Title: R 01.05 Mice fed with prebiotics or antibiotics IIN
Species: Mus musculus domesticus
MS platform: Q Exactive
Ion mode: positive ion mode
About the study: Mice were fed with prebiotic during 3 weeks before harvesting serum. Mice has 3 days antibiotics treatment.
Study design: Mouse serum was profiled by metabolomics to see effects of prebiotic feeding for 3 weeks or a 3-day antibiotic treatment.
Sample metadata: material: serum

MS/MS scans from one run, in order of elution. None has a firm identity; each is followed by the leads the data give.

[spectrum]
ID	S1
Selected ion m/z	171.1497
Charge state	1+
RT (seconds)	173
72.0453: 100% <C3H6NO+ loss of C6H13N>
171.1495: 97% <C9H19N2O+ precursor>
89.0717: 91% <C3H9N2O+ loss of C6H10>
55.0552: 36% <C4H7+>
83.0863: 26% <C6H11+ loss of C3H8N2O>
148.9773: 20%
97.0086: 13%
69.0706: 10% <C5H9+>
130.9668: 9%
130.0083: 7%
148.0189: 7%
79.0549: 7% <C6H7+ loss of C3H12N2O>
57.0343: 6% <C3H5O+>
55.0188: 6% <C3H3O+>
93.0705: 5% <C7H9+ loss of C2H10N2O>
97.0654: 5% <C6H9O+ loss of C3H10N2>
107.0862: 5% <C8H11+ loss of CH8N2O>
107.9506: 5%
125.9614: 5%
111.0446: 5%
97.1015: 4% <C7H13+ loss of C2H6N2O>
120.0243: 4%
71.0499: 4% <C4H7O+>
111.0813: 4% <C7H11O+ loss of C2H8N2>
135.1169: 4%
89.9408: 4%
81.0708: 4%
67.0550: 4%
83.0501: 4%
125.0968: 4%
95.0862: 3%
116.9666: 3%
Interpretation: Ion C9H19N2O+, likely [M+H]+ of C9H18N2O; structure open.
Possible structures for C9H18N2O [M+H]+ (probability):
  3-Cyclohexyl-1,1-dimethylurea, CN(C)C(=O)NC1CCCCC1 (37%)
  not listed (63%)

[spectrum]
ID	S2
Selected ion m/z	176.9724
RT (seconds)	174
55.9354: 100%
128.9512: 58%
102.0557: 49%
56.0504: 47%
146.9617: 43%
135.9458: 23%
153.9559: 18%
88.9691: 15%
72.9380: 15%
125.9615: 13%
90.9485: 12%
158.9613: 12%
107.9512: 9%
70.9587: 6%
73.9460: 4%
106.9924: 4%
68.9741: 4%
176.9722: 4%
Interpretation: Likely iron adduct ion: FeC3H7NO4+. This scan alone may not settle the call.

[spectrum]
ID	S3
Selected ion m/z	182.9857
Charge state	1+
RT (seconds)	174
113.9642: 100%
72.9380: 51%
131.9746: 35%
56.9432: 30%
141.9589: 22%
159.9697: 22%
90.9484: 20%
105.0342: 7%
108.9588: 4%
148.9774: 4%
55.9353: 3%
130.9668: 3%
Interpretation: Likely inorganic or metal-containing ion.

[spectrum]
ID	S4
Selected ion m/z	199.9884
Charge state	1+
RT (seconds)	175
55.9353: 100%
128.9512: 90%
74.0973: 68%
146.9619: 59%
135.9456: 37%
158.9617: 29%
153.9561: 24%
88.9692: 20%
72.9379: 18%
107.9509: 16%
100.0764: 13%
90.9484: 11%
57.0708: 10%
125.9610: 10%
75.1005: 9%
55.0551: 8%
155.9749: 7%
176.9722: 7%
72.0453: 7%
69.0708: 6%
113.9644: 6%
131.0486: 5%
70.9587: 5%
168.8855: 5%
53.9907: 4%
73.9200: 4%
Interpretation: Likely inorganic or metal-containing ion.

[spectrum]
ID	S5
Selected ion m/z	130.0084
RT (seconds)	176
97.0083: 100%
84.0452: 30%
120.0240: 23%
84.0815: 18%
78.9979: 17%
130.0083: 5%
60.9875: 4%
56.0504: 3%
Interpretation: Likely aluminium adduct ion: AlC3H5NO3+.

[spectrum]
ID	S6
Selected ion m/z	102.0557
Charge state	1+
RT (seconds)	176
85.0292: 100% <C4H5O2+ loss of NH3>
56.9658: 39%
56.0505: 18% <C3H6N+ loss of CH2O2>
102.0557: 18% <C4H8NO2+ precursor>
57.0345: 17% <C3H5O+ loss of CH3NO>
74.0609: 15% <C3H8NO+ loss of CO>
84.0453: 10% <C4H6NO+ loss of H2O>
60.0454: 10% <C2H6NO+ loss of C2H2O>
97.0080: 6%
58.0661: 4%
Interpretation: Ion C4H8NO2+, likely [M+H]+ of C4H7NO2; structure open.
Possible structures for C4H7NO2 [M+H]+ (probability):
  Acetoacetamide, CC(=O)CC(N)=O (27%)
  not listed (73%)

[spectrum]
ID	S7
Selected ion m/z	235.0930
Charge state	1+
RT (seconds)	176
102.0556: 100% <C4H8NO2+>
56.0504: 98% <C3H6N+>
235.0927: 41% <C8H15N2O6+ precursor>
132.0658: 29% <C5H10NO3+>
57.0709: 28% <C4H9+>
160.0607: 26% <C6H10NO4+ loss of C2H5NO2>
217.0824: 15% <C8H13N2O5+ loss of H2O>
189.0873: 14% <C7H13N2O4+ loss of CH2O2>
74.0607: 11% <C3H8NO+>
179.1069: 7%
185.8968: 7%
80.9870: 6%
168.8795: 6%
130.9441: 6%
60.0454: 6% <C2H6NO+>
69.9994: 5%
129.8464: 5%
Interpretation: [M+H]+ of C8H14N2O6; best candidate, uncertain: Ethylenediaminetriacetic acid, O=C(O)CNCCN(CC(=O)O)CC(=O)O.
Possible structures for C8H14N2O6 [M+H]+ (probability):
  Ethylenediaminetriacetic acid, O=C(O)CNCCN(CC(=O)O)CC(=O)O (68%)
  not listed (32%)

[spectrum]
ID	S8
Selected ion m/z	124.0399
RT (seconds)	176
124.0398: 100% <C6H6NO2+ precursor>
112.0398: 18%
96.0451: 16% <C5H6NO+ loss of CO>
93.8885: 3%
64.0488: 3%
67.0738: 3%
Interpretation: Tentative composition C6H6NO2+.
